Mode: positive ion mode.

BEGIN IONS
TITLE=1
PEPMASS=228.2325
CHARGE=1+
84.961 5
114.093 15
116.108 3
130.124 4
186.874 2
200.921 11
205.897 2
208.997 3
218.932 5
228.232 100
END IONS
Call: Best ion formula, uncertain: C14H30NO+. This scan alone may not settle the call. RT 1.2 min.

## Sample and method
Source: Homo sapiens
Acquired on: Q Exactive
Preparation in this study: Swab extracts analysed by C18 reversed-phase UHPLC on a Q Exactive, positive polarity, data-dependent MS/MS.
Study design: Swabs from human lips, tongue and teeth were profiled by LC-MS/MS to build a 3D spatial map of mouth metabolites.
Material: mouth swab
Method: C18 RP-UHPLC, Q Exactive, positive mode
Study: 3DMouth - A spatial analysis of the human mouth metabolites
Keywords: Human, Swab, Mouth, Teeth
MassIVE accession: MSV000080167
